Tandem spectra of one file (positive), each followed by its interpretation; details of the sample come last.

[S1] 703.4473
701.4065 10
700.4393 3
663.4526 49
608.3945 6
607.3913 61 C38H56O4P+ (C4H9NaO lost)
563.4583 4
552.3292 6
551.3256 100 C32H49NaO4P+
496.2660 4
495.2613 63
439.1971 12
383.1272 4
363.1667 3
223.0429 4
Tentative composition C42H65NaO5P+. (p = 0.87). Retention 511 s.

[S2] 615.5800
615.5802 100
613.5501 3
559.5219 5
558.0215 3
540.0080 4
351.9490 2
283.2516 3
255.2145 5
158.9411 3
Tentative composition C38H76N2NaO2+. A better scan would help confirm this. Retention 530 s.

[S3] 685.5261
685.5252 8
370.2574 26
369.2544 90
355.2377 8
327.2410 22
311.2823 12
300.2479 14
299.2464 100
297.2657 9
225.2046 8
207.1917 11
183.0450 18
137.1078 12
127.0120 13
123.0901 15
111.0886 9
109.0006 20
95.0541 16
Small ions: 137.1078 C8H13N2+. Retention 428 s.

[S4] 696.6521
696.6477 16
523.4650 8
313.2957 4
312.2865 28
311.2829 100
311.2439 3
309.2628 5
Candidate ion formulas, none certain: C43H86NO5+ 0.30. Retention 392 s.

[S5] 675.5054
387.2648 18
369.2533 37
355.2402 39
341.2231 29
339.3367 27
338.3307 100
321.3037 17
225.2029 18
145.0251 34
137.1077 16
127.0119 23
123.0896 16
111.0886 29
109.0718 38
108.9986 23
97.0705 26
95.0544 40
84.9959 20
Small ions: 137.1077 C8H13N2+. Retention 406 s.

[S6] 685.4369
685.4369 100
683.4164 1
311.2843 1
[M+Na]+ of C42H63O4P; best candidate, uncertain: Tris(2,4-di-tert-butylphenyl)phosphate, CC(C)(C)c1ccc(OP(=O)(Oc2ccc(C(C)(C)C)cc2C(C)(C)C)Oc2ccc(C(C)(C)C)cc2C(C)(C)C)c(C(C)(C)C)c1. Another ion of the same compound would help confirm this. (p = 0.61). Retention 495 s.

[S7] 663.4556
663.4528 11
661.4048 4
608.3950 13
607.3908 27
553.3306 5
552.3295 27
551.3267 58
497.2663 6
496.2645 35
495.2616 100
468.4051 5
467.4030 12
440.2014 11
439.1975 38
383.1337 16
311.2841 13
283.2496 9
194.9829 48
Ion formula C42H64O4P+; adduct and structure open. A better scan would help confirm this. Retention 439 s.

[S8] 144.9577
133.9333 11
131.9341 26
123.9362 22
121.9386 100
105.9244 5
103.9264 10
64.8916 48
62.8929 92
Likely inorganic or metal-containing ion. (p = 0.80). Retention 554 s.

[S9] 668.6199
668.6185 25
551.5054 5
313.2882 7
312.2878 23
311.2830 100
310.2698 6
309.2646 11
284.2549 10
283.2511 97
Tentative composition C41H82NO5+. This spectrum alone may not be enough to confirm it. Retention 493 s.

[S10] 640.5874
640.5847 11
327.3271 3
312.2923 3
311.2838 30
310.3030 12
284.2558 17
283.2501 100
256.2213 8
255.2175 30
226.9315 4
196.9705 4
Tentative composition C39H78NO5+. (p = 0.69). Retention 538 s.

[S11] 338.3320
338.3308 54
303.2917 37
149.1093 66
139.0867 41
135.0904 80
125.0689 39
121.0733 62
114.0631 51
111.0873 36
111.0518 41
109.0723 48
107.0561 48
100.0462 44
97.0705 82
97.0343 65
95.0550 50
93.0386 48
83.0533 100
No annotation. Retention 405 s.

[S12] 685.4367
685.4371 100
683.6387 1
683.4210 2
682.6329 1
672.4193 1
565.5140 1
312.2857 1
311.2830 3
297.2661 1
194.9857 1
Ion formula C42H63NaO4P+; adduct and structure open. Another ion of the same compound would help confirm this. Retention 493 s.

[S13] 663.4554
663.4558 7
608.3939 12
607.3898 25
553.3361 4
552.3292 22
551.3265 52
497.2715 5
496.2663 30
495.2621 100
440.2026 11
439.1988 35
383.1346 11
Ion formula C42H64O4P+; adduct and structure open. A better scan would help confirm this. Retention 501 s.

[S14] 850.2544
445.1139 8 C22H21O10+
430.0797 10
429.0831 24 C21H17O10+
372.0931 11
371.0926 35 C23H15O5+
360.0209 10
359.0194 37
357.0578 26
356.0613 35 C14H14NO10+
355.0611 100
341.0087 8
300.0500 10
299.0494 44
297.0714 11
284.9964 19 C6H7NO12+•
281.0378 8
225.0254 9
223.0459 23
Tentative composition C42H44NO18+. Another ion of the same compound would help confirm this. (p = 0.77). Retention 456 s.

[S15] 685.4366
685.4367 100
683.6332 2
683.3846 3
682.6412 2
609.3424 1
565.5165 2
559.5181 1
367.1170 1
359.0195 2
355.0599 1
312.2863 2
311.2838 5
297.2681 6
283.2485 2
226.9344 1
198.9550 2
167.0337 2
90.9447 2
Ion formula C42H63NaO4P+; adduct and structure open. Another ion of the same compound would help confirm this. Retention 533 s.

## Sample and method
Sample origin: Micrococcus sp.
Mass spectrometer: impact HD
Study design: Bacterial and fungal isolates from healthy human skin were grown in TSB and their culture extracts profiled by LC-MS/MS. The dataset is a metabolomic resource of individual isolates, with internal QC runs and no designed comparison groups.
Material: culture extract of skin isolate
Setting: human skin isolate
Medium: TSB
Extract: SPE HLB, 100% MeOH elution
Title: Human Skin Microbiome Isolates
Repository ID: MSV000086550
